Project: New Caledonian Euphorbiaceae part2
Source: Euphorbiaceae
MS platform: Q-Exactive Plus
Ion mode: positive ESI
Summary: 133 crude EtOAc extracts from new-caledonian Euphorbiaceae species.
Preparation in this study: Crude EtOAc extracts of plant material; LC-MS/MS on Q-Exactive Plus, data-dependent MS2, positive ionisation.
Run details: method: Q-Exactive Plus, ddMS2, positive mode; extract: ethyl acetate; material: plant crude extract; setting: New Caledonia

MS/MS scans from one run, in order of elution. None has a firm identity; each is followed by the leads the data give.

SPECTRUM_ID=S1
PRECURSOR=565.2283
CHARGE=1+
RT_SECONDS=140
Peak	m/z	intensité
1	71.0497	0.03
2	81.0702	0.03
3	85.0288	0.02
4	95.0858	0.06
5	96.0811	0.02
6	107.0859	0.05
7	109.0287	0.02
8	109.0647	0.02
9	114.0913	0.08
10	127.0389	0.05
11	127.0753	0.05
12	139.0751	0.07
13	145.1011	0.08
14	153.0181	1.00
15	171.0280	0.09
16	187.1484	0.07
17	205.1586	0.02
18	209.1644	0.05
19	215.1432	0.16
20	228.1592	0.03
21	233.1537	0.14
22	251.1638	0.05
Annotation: By mass alone: 145.1011 C11H13+, 127.0389 C6H7O3+, 114.0913 C6H12NO+, 107.0859 C8H11+, 95.0858 C7H11+. Formula: undetermined. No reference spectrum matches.

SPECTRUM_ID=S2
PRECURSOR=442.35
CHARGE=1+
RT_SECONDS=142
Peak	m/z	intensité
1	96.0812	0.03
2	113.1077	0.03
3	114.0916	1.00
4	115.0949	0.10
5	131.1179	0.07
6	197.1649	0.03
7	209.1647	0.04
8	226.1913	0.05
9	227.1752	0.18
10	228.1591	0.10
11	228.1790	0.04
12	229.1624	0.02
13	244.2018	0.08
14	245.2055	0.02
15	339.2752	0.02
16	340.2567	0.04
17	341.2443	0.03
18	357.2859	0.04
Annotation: By mass alone: 131.1179 C6H15N2O+, 114.0916 C6H12NO+. Formula: undetermined. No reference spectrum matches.

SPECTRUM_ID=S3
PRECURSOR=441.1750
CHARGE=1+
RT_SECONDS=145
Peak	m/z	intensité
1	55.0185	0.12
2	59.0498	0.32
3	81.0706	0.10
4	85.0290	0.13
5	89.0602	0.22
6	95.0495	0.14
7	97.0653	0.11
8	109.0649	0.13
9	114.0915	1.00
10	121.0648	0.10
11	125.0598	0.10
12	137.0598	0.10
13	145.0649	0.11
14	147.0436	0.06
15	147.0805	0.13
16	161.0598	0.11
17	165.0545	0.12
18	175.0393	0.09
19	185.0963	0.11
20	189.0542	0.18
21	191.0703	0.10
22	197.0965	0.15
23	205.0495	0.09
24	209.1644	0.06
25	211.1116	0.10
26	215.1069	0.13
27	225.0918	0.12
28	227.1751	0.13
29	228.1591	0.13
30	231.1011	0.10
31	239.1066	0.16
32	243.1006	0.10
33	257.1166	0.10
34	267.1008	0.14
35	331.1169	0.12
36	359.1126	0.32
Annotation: By mass alone: 125.0598 C7H9O2+, 121.0648 C8H9O+, 114.0915 C6H12NO+, 109.0649 C7H9O+, 97.0653 C6H9O+, 95.0495 C6H7O+, 89.0602 C4H9O2+, 85.0290 C4H5O2+, 59.0498 C3H7O+, 55.0185 C3H3O+. Formula: undetermined. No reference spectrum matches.

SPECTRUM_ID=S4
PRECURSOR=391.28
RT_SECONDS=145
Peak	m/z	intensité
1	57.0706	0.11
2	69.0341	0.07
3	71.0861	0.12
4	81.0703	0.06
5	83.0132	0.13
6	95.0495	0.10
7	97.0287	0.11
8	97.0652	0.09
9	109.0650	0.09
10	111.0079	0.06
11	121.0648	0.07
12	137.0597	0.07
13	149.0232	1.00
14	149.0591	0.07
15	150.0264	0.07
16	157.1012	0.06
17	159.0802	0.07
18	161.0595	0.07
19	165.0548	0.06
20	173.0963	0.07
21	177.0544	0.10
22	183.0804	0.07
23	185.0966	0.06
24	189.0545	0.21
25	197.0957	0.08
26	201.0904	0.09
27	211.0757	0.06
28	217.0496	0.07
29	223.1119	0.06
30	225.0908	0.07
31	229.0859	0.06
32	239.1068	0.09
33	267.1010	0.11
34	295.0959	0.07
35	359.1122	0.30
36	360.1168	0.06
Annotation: By mass alone: 157.1012 C12H13+, 121.0648 C8H9O+, 111.0079 C5H3O3+, 109.0650 C7H9O+, 97.0652 C6H9O+, 97.0287 C5H5O2+, 95.0495 C6H7O+, 83.0132 C4H3O2+, 81.0703 C6H9+, 71.0861 C5H11+, 69.0341 C4H5O+, 57.0706 C4H9+. Formula: undetermined. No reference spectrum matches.

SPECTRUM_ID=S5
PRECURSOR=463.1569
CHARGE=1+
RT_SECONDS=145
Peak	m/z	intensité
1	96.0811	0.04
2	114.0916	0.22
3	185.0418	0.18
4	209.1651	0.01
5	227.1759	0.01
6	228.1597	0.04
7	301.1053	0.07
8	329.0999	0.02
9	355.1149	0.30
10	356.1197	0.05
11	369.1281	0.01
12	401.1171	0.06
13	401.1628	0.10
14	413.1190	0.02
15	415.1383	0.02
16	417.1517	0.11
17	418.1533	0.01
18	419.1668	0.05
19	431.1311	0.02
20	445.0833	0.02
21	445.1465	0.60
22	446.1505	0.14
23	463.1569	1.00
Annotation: By mass alone: 114.0916 C6H12NO+, 96.0811 C6H10N+. Formula: undetermined. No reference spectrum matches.

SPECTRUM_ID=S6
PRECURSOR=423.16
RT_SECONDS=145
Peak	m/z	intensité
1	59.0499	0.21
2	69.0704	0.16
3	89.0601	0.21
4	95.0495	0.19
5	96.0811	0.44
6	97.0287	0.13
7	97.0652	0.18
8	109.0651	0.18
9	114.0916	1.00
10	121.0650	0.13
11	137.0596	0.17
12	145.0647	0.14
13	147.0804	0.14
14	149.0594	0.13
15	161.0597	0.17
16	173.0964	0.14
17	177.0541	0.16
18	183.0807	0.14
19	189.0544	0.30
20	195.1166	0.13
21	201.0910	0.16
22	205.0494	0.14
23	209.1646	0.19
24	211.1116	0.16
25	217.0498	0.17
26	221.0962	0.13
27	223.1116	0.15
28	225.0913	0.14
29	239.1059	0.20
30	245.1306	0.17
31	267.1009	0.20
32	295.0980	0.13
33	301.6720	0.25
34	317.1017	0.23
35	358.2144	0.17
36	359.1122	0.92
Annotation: By mass alone: 121.0650 C8H9O+, 114.0916 C6H12NO+, 109.0651 C7H9O+, 97.0652 C6H9O+, 97.0287 C5H5O2+, 96.0811 C6H10N+, 95.0495 C6H7O+, 89.0601 C4H9O2+, 69.0704 C5H9+, 59.0499 C3H7O+. Formula: undetermined. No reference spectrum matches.

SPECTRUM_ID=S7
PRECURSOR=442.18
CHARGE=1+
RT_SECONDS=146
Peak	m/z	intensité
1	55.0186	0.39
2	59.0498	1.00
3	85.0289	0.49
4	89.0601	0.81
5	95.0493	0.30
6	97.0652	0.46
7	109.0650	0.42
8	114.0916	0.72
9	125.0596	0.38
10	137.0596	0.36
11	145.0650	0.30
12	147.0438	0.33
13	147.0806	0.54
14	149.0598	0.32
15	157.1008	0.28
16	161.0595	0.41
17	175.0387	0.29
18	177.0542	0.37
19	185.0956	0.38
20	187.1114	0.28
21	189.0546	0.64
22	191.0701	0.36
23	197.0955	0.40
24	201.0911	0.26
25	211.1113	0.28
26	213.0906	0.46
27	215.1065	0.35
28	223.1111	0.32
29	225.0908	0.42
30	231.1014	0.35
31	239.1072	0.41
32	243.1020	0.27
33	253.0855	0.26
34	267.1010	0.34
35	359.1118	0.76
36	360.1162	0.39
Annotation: By mass alone: 157.1008 C12H13+, 125.0596 C7H9O2+, 114.0916 C6H12NO+, 109.0650 C7H9O+, 97.0652 C6H9O+, 95.0493 C6H7O+, 89.0601 C4H9O2+, 85.0289 C4H5O2+, 59.0498 C3H7O+. Formula: undetermined. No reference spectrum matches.

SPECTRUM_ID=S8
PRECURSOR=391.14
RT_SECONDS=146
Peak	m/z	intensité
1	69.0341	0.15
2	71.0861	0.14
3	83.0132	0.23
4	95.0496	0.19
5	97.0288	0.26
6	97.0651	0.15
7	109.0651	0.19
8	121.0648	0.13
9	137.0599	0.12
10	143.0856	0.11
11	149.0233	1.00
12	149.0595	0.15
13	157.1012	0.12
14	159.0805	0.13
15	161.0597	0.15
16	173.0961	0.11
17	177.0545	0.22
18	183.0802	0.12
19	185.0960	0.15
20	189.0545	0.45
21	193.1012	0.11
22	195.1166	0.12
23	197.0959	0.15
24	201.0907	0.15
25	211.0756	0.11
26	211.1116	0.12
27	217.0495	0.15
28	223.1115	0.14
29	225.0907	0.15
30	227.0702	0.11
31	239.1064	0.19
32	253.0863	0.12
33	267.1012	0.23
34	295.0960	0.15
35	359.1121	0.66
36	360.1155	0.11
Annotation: By mass alone: 157.1012 C12H13+, 143.0856 C11H11+, 121.0648 C8H9O+, 109.0651 C7H9O+, 97.0651 C6H9O+, 97.0288 C5H5O2+, 95.0496 C6H7O+, 83.0132 C4H3O2+, 71.0861 C5H11+, 69.0341 C4H5O+. Formula: undetermined. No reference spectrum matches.

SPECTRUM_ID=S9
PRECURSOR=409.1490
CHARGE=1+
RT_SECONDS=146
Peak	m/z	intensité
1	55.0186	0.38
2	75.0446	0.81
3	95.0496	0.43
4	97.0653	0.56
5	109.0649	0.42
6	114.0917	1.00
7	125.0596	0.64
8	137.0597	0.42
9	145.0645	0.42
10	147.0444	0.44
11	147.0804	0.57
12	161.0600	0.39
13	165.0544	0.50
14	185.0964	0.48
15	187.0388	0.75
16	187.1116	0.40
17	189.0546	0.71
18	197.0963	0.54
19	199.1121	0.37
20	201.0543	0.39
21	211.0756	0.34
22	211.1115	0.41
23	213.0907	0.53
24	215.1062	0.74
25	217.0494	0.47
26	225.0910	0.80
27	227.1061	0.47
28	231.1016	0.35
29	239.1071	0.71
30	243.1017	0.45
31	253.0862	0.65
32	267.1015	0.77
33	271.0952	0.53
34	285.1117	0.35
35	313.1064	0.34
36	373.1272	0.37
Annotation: Probably not a sample metabolite as such: calcium adduct ion, CaC14H29N2O9+. (p = 0.68)

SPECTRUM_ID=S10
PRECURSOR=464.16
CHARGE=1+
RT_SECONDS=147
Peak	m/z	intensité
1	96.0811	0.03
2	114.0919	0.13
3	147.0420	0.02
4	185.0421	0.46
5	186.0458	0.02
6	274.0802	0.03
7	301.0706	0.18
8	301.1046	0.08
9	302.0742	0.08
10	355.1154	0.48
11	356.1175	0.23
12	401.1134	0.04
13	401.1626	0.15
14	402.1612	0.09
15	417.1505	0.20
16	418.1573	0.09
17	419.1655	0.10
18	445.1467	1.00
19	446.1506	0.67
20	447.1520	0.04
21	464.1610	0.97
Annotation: Ion C21H28NaO10+, likely [M+Na]+ of C21H28O10; structure open. The selected precursor is its M+1 isotope peak. (p = 0.86)

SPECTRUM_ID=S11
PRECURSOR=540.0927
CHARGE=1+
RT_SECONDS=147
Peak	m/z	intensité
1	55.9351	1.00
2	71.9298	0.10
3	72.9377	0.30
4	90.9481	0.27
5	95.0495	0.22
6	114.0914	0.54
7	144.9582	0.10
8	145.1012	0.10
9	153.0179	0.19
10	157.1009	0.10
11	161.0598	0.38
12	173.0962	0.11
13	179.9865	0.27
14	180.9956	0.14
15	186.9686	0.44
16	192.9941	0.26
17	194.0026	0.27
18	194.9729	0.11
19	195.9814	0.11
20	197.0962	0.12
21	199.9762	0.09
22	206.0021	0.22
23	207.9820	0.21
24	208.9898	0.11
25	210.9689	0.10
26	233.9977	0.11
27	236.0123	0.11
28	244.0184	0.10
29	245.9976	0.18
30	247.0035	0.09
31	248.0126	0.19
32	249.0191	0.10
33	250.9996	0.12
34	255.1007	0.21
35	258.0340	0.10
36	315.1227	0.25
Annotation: By mass alone: 157.1009 C12H13+, 145.1012 C11H13+, 114.0914 C6H12NO+, 95.0495 C6H7O+. Formula: undetermined. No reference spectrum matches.

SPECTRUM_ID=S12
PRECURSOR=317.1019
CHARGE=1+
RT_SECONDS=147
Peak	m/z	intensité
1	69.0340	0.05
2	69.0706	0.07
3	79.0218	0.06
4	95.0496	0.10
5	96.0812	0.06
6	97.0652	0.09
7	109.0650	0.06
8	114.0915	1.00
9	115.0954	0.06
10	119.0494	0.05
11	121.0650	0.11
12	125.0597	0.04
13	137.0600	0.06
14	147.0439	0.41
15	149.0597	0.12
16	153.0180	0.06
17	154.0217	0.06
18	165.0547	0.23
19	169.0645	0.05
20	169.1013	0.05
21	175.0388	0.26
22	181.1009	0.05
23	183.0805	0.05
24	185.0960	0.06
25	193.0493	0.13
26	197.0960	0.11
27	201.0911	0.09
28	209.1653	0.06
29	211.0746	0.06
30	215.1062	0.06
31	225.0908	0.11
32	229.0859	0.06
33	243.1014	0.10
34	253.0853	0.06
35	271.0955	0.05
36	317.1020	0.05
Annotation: By mass alone: 121.0650 C8H9O+, 114.0915 C6H12NO+, 109.0650 C7H9O+, 97.0652 C6H9O+, 96.0812 C6H10N+, 95.0496 C6H7O+, 69.0706 C5H9+, 69.0340 C4H5O+. Formula: undetermined. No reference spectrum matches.

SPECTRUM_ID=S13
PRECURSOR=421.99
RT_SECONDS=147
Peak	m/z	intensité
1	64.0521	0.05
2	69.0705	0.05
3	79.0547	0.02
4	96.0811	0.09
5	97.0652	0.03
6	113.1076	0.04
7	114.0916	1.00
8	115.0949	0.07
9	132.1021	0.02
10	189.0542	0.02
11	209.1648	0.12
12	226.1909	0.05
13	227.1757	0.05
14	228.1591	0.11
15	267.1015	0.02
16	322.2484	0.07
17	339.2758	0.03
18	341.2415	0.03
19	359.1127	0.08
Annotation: By mass alone: 114.0916 C6H12NO+, 96.0811 C6H10N+. Formula: undetermined. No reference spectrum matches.

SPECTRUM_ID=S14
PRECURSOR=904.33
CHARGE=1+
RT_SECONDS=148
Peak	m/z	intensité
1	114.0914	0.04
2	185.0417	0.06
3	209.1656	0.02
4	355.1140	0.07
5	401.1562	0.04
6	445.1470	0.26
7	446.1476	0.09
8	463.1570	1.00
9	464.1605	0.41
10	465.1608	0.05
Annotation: Tentative composition C42H56NaO20+. The selected precursor is its M+1 isotope peak. (p = 0.79)

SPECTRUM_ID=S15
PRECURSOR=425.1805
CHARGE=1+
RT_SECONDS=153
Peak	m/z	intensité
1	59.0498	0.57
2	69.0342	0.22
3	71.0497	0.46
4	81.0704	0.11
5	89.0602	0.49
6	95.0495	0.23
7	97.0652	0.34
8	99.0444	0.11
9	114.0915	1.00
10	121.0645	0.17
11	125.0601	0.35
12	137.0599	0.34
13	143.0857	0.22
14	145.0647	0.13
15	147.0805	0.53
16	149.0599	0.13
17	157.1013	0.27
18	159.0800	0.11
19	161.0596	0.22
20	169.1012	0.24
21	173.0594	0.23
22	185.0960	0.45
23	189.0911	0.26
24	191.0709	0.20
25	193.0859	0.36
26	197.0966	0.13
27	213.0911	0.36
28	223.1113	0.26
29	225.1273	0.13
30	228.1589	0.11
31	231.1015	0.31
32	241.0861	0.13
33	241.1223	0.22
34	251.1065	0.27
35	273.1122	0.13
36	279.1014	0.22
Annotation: By mass alone: 169.1012 C13H13+, 157.1013 C12H13+, 143.0857 C11H11+, 125.0601 C7H9O2+, 114.0915 C6H12NO+, 99.0444 C5H7O2+, 97.0652 C6H9O+, 95.0495 C6H7O+, 89.0602 C4H9O2+, 81.0704 C6H9+, 71.0497 C4H7O+, 69.0342 C4H5O+, 59.0498 C3H7O+. Formula: undetermined. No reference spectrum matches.

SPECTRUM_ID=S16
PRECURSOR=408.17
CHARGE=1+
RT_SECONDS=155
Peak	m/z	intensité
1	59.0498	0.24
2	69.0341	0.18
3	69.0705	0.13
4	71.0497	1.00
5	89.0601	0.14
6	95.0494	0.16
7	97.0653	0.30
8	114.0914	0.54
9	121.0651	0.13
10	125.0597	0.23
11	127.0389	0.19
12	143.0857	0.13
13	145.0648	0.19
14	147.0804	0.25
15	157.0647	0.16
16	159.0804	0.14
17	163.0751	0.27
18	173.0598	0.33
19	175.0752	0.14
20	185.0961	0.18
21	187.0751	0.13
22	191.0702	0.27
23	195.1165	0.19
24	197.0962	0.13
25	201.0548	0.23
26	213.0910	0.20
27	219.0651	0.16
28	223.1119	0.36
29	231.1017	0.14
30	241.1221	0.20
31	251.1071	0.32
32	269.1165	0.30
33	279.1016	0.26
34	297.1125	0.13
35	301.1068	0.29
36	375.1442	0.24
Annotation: Probably not a sample metabolite as such: calcium adduct ion, CaC16H33N2O5Cl+. (p = 0.56)
